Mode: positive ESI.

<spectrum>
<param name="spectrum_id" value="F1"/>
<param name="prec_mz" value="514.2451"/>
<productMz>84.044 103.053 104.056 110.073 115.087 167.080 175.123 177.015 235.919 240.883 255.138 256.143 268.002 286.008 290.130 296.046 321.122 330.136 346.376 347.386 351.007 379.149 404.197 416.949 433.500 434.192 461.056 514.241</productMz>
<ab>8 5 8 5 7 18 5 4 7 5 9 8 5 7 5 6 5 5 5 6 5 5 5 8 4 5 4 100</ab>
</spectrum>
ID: Likely formula C21H35N7O6S ([M+H]+, ion C21H36N7O6S+). A better scan would help confirm this. Elutes at 1.7 min.
Fragment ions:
  514.241 C21H36N7O6S+ precursor
  175.123 C11H15N2+
  115.087 C5H11N2O+
  103.053 C8H7+
  84.044 C4H6NO+

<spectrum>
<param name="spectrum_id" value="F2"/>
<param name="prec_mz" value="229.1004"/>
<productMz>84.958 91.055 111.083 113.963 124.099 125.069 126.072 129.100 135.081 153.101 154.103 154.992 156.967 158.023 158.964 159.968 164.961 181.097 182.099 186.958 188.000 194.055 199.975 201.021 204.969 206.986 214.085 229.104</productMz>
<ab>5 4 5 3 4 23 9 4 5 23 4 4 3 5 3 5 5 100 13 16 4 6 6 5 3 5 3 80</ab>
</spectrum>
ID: Precursor loses CH4S to 181.097. Ranked ion formulas (unconfirmed): C10H17N2O2S+ (45% of fragment height). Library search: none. Elutes at 1.7 min.

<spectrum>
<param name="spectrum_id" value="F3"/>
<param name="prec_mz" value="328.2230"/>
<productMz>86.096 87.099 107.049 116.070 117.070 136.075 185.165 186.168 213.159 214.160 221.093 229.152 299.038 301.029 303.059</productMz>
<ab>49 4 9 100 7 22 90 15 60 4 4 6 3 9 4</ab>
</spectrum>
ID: [M+H]+ of C16H29N3O4; a weak lead is Leu-Val-Pro, CC(C)CC(N)C(=O)NC(C(=O)N1CCCC1C(=O)O)C(C)C or something close to it. Elutes at 1.8 min.
Ranked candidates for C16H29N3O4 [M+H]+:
  Ile-Val-Pro, CCC(C)C(N)C(=O)NC(C(=O)N1CCCC1C(=O)O)C(C)C, p=0.10
  Val-Ile-Pro, CCC(C)C(NC(=O)C(N)C(C)C)C(=O)N1CCCC1C(=O)O, p=0.08
  Leu-Val-Pro, CC(C)CC(N)C(=O)NC(C(=O)N1CCCC1C(=O)O)C(C)C, p=0.06
  Val-Leu-Pro, CC(C)CC(NC(=O)C(N)C(C)C)C(=O)N1CCCC1C(=O)O, p=0.04
  not listed, p=0.72
Fragment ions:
  229.152 C11H21N2O3+ loss of C5H9NO
  213.159 C11H21N2O2+ loss of C5H9NO2
  185.165 C10H21N2O+ loss of C6H9NO3
  136.075 C8H10NO+ loss of C8H20N2O3
  116.070 C5H10NO2+
  107.049 C7H7O+
  86.096 C5H12N+

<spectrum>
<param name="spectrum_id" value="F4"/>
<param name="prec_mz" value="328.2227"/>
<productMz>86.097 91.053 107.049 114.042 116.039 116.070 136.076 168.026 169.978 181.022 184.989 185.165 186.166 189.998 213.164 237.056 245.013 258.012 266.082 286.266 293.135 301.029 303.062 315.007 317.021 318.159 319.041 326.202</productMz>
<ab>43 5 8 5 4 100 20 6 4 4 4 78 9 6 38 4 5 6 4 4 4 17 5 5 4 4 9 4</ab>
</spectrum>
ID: [M+H]+ of C16H29N3O4; a weak lead is Ile-Val-Pro, CCC(C)C(N)C(=O)NC(C(=O)N1CCCC1C(=O)O)C(C)C or something close to it. Elutes at 1.7 min.
Ranked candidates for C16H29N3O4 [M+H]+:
  Val-Leu-Pro, CC(C)CC(NC(=O)C(N)C(C)C)C(=O)N1CCCC1C(=O)O, p=0.17
  Val-Ile-Pro, CCC(C)C(NC(=O)C(N)C(C)C)C(=O)N1CCCC1C(=O)O, p=0.11
  Ile-Val-Pro, CCC(C)C(N)C(=O)NC(C(=O)N1CCCC1C(=O)O)C(C)C, p=0.09
  Leu-Val-Pro, CC(C)CC(N)C(=O)NC(C(=O)N1CCCC1C(=O)O)C(C)C, p=0.07
  not listed, p=0.56
Fragment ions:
  185.165 C10H21N2O+ loss of C6H9NO3
  136.076 C8H10NO+ loss of C8H20N2O3
  116.070 C5H10NO2+
  107.049 C7H7O+
  91.053 C7H7+
  86.097 C5H12N+

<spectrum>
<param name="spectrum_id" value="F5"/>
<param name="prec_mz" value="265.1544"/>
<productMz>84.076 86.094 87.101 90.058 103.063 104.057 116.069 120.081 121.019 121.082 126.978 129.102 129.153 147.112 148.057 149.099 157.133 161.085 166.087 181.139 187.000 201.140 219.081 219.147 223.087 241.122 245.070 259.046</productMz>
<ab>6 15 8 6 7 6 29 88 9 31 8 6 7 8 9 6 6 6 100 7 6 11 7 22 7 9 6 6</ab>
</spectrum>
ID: Precursor loses CH2O2 to 219.147. Fragments with one fitting formula: 120.081 C8H10N+, 116.069 C5H10NO2+. Commonly read as 120.081 (phenylalanine immonium), though other structures fit. No confident formula. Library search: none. Elutes at 1.6 min.

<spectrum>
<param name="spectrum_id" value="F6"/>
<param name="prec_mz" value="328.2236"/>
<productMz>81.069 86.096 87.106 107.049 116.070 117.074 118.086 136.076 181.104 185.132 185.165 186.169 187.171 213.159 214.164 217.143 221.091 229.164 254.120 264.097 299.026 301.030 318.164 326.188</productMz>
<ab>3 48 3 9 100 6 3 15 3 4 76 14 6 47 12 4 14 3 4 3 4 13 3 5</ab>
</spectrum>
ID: [M+H]+ of C16H29N3O4; a weak lead is Ile-Val-Pro, CCC(C)C(N)C(=O)NC(C(=O)N1CCCC1C(=O)O)C(C)C or something close to it. Elutes at 1.7 min.
Ranked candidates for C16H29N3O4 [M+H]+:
  Val-Leu-Pro, CC(C)CC(NC(=O)C(N)C(C)C)C(=O)N1CCCC1C(=O)O, p=0.29
  Val-Ile-Pro, CCC(C)C(NC(=O)C(N)C(C)C)C(=O)N1CCCC1C(=O)O, p=0.14
  Ile-Val-Pro, CCC(C)C(N)C(=O)NC(C(=O)N1CCCC1C(=O)O)C(C)C, p=0.06
  Leu-Val-Pro, CC(C)CC(N)C(=O)NC(C(=O)N1CCCC1C(=O)O)C(C)C, p=0.05
  not listed, p=0.46
Fragment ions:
  213.159 C11H21N2O2+ loss of C5H9NO2
  185.165 C10H21N2O+ loss of C6H9NO3
  136.076 C8H10NO+ loss of C8H20N2O3
  116.070 C5H10NO2+
  107.049 C7H7O+
  86.096 C5H12N+

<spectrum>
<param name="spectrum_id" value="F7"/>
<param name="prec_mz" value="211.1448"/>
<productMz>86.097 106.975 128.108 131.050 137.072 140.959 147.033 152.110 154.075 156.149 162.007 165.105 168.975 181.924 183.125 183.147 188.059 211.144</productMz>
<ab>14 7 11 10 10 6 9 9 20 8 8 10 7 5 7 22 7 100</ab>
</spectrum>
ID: Likely formula C11H18N2O2 ([M+H]+, ion C11H19N2O2+). Elutes at 1.8 min.

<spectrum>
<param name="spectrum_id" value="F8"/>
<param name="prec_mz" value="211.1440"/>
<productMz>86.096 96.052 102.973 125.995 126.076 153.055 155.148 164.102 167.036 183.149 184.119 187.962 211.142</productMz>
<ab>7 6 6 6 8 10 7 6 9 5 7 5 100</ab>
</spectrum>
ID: Likely formula C11H18N2O2 ([M+H]+, ion C11H19N2O2+). Elutes at 1.8 min.

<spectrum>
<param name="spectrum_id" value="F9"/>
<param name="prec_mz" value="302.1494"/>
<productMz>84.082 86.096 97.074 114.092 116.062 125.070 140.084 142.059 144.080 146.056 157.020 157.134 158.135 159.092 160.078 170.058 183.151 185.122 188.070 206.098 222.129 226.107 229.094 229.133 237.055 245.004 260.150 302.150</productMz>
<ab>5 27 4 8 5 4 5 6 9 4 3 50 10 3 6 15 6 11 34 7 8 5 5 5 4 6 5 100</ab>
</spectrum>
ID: Likely formula C16H19N3O3 ([M+H]+, ion C16H20N3O3+). Elutes at 1.7 min.

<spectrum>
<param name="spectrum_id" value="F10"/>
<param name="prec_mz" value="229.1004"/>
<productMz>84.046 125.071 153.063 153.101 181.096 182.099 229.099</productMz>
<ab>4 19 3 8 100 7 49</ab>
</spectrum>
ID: [M+H]+ of C10H16N2O2S; a weak lead is cyclo(methionylpropyl), CSCCC1NC(=O)C2CCCN2C1=O or something close to it. Elutes at 1.7 min.
Ranked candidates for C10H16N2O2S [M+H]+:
  cyclo(methionylpropyl), CSCCC1NC(=O)C2CCCN2C1=O, p=0.58
  not listed, p=0.42
Fragment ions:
  229.099 C10H17N2O2S+ precursor
  181.096 C9H13N2O2+ loss of CH4S
  153.101 C8H13N2O+ loss of C2H4OS
  125.071 C6H9N2O+ loss of C4H8OS

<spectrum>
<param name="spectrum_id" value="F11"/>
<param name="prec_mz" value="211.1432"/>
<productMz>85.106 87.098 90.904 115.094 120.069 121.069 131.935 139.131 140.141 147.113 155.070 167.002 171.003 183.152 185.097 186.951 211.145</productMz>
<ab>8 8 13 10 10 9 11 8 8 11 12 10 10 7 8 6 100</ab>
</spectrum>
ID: Tentative composition C11H19N2O2+. A better scan would help confirm this. Elutes at 1.6 min.

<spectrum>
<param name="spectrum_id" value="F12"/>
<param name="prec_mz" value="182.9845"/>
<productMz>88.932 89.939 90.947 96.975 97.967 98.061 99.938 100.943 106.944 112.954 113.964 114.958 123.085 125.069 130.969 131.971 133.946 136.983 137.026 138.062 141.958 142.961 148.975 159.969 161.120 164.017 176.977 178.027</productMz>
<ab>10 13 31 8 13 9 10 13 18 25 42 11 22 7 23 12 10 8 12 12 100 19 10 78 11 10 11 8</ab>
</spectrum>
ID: Likely inorganic or metal-containing ion. A better scan would help confirm this. Elutes at 1.7 min.

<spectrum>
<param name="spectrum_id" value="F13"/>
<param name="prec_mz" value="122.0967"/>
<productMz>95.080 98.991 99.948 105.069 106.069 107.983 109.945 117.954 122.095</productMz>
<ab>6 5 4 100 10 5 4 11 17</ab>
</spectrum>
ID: The ion is C8H12N+. A better scan would help confirm this. Elutes at 1.8 min.
Fragment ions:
  122.095 C8H12N+ precursor
  105.069 C8H9+ loss of NH3

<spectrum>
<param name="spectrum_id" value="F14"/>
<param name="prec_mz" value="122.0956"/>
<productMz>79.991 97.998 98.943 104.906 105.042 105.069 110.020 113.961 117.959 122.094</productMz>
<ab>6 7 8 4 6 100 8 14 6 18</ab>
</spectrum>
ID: Tentative composition C8H12N+. Elutes at 1.8 min.
Fragment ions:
  105.069 C8H9+ loss of NH3

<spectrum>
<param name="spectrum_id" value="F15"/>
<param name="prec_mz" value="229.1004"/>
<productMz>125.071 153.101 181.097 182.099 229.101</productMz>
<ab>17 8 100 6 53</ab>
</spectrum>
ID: [M+H]+ of C10H16N2O2S; a weak lead is cyclo(methionylpropyl), CSCCC1NC(=O)C2CCCN2C1=O or something close to it. Elutes at 1.7 min.
Ranked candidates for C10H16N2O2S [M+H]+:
  cyclo(methionylpropyl), CSCCC1NC(=O)C2CCCN2C1=O, p=0.60
  not listed, p=0.40
Fragment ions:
  229.101 C10H17N2O2S+ precursor
  181.097 C9H13N2O2+ loss of CH4S
  153.101 C8H13N2O+ loss of C2H4OS
  125.071 C6H9N2O+ loss of C4H8OS

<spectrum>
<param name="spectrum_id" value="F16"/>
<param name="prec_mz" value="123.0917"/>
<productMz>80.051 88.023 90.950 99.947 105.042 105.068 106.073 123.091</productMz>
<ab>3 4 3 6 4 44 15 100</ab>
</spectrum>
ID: Tentative composition C7H11N2+. A better scan would help confirm this. Elutes at 1.6 min.

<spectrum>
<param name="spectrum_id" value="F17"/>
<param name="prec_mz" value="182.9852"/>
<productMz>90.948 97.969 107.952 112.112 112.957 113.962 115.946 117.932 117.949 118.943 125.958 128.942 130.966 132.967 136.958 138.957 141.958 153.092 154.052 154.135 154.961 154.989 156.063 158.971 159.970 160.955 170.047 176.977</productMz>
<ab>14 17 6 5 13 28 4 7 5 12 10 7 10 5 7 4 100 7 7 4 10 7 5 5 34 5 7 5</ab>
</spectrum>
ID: Likely inorganic or metal-containing ion. A better scan would help confirm this. Elutes at 1.7 min.

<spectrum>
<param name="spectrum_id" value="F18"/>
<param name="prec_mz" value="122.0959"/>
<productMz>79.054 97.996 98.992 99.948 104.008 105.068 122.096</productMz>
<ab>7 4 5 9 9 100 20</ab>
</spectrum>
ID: Tentative composition C8H12N+. A better scan would help confirm this. Elutes at 1.6 min.

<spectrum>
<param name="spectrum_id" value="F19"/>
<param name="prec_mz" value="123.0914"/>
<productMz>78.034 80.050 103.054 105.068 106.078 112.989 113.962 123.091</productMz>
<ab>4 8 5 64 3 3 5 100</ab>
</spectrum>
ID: Tentative composition C7H11N2+. Elutes at 1.6 min.

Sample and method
Study organism: Homo sapiens
Instrument: maXis
Extract: SPE, 100% methanol elution
Method: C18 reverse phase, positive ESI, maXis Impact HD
Strain: Parabacteroides sp. 31 2
Setting: anaerobic
Material: culture supernatant
Medium: tryptic soy broth
Study: HMP cultures full set
Repository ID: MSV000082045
